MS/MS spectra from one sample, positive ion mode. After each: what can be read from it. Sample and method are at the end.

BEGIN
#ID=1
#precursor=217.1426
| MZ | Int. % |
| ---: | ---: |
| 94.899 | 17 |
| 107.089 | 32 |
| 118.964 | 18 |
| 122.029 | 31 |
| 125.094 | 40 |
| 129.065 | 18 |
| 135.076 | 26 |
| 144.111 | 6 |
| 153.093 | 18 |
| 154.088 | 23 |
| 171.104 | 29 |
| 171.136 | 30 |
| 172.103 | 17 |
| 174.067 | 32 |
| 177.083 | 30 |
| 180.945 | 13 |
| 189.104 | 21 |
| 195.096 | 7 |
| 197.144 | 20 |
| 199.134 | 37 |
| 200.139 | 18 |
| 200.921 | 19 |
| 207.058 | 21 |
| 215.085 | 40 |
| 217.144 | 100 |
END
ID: Best ion formula, uncertain: C11H21O4+. A better scan would help confirm this. Some main peaks are unassigned, so the spectrum may be mixed. Observed at 267 s.

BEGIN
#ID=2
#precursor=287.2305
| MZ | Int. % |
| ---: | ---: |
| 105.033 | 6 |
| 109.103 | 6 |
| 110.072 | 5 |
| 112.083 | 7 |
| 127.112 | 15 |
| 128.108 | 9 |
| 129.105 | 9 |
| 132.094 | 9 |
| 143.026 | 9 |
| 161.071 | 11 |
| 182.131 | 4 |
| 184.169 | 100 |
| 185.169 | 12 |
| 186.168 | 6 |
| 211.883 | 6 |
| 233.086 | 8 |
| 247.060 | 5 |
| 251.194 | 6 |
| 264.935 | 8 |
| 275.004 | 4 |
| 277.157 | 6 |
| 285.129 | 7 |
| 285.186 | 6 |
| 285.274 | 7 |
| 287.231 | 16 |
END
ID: Best ion formula, uncertain: C15H31N2O3+. A better scan would help confirm this. Estimated probability 0.68. Observed at 200 s.
Peak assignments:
- 287.231 C15H31N2O3+ precursor
- 184.169 C11H22NO+
- 128.108 C7H14NO+
- 127.112 C8H15O+
- 109.103 C8H13+
- 105.033 C7H5O+
Ranked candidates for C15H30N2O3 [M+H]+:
- carboxymethyl-dimethyl-[3-(octanoylamino)propyl]azanium, CCCCCCCC(=O)NCCC[N+](C)(C)CC(=O)[O-] (0.29)
- something else (0.71)

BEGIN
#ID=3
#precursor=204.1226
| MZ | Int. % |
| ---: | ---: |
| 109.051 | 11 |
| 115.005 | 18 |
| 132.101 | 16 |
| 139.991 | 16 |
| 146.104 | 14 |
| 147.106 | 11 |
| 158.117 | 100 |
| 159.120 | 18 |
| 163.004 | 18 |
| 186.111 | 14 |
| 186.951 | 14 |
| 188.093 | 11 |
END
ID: Best ion formula, uncertain: C9H18NO4+. A better scan would help confirm this. Estimated probability 0.87. Observed at 162 s.
Peak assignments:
- 188.093 C8H14NO4+ (CH4 lost)
- 186.111 C9H16NO3+ (H2O lost)
- 158.117 C8H16NO2+ (CH2O2 lost)
- 132.101 C6H14NO2+ (C3H4O2 lost)
- 109.051 C3H9O4+ (C6H9N lost)

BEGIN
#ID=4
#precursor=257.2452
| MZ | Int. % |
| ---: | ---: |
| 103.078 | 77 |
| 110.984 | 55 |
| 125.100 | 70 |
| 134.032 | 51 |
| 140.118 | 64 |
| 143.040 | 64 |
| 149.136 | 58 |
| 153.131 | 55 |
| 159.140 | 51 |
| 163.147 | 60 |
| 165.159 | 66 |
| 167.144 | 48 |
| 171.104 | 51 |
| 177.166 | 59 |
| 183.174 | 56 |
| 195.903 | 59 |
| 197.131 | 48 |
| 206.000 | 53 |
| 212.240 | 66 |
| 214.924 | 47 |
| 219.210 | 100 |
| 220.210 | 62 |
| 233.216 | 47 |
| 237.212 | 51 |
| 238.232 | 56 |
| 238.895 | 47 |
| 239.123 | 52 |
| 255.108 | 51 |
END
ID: Best ion formula, uncertain: C16H33O2+. A better scan would help confirm this. Some main peaks are unassigned, so the spectrum may be mixed. Observed at 72 s.

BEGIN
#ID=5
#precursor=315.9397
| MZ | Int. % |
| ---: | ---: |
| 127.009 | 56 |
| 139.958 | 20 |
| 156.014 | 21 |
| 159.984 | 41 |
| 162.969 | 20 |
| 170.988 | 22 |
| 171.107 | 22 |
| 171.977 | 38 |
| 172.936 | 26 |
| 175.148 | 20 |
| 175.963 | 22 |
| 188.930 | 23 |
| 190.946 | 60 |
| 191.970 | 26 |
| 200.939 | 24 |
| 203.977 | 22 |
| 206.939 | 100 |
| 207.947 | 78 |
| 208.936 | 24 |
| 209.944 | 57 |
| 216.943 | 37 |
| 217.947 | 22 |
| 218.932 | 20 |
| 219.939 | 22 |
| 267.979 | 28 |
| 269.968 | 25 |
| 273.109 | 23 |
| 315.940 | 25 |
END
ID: Reads as inorganic or metal-containing ion. Estimated probability 0.65. Observed at 263 s.

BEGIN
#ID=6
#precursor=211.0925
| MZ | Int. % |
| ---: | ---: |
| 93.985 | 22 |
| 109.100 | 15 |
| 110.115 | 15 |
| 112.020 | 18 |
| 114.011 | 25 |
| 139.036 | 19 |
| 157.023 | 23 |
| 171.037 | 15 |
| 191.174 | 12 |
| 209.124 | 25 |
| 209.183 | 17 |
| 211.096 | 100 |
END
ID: Best ion formula, uncertain: C9H16NaO4+. Another ion of the same compound would help confirm this. Observed at 195 s.

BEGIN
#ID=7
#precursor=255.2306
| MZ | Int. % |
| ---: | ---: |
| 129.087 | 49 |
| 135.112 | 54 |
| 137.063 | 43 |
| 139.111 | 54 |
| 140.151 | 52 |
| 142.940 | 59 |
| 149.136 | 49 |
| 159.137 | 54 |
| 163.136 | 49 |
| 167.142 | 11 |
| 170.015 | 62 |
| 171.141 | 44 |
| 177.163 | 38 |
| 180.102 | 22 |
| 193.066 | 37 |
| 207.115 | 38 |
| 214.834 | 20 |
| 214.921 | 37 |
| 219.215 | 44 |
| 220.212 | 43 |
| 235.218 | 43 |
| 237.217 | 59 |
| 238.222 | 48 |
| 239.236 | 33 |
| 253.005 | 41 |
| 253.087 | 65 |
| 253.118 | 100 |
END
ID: Best ion formula, uncertain: C16H31O2+. A better scan would help confirm this. Some main peaks are unassigned, so the spectrum may be mixed. Observed at 58 s.

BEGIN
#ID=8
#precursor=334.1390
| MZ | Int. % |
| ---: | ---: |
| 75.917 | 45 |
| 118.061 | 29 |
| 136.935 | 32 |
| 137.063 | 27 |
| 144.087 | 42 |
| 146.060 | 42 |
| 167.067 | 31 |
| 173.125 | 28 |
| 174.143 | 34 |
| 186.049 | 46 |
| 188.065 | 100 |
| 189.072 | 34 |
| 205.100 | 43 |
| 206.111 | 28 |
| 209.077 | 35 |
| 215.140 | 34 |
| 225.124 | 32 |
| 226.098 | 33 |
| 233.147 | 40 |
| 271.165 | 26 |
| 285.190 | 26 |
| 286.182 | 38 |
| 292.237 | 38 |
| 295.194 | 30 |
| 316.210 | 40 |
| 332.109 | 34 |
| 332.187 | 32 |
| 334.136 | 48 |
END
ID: Tentatively Golotimod, NC(CCC(=O)NC(Cc1c[nH]c2ccccc12)C(=O)O)C(=O)O or a related isomer (C16H19N3O5, [M+H]+). Some main peaks are unassigned, so the spectrum may be mixed. Observed at 143 s.

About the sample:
Organism: Homo sapiens
Mass spectrometer: maXis
Study design: Skin swab samples were collected from 17 facial spots of one volunteer every day for 10 days to map the skin surface chemistry over time. Beauty products used by the subject were also analysed to relate skin molecules to product exposure.
Preparation in this study: Skin swabs extracted in 50% ethanol, analysed by LC-MS/MS on a Bruker maXis qTOF.
Time: day 9
Material: facial skin swab
Study: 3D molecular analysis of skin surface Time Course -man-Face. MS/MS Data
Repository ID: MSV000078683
